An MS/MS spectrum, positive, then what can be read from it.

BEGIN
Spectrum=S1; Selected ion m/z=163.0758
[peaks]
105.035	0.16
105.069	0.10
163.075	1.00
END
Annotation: Likely formula C10H10O2 ([M+H]+, ion C10H11O2+). A better scan would help confirm this. Estimated probability 0.90. tR 2.0 min.
Possible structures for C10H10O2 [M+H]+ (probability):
  Benzoylacetone, CC(=O)CC(=O)c1ccccc1, p=0.35
  Allyl benzoate, C=CCOC(=O)c1ccccc1, p=0.16
  1-(7-methoxycyclohepta-1,3,4,6-tetraen-1-yl)ethanone, COC1=CC=C=CC=C1C(C)=O, p=0.07
  none of these, p=0.42

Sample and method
Organism or sample type: Homo sapiens
Acquired on: maXis
Study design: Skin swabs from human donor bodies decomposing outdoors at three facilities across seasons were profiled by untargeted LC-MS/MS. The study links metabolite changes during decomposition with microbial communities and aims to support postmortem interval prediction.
Sample metadata: clinical group: deceased; treatment: decomposition of donor body outdoors; material: skin swab; method: reverse phase C18, positive ESI, maXis II; extract: 80% methanol
Data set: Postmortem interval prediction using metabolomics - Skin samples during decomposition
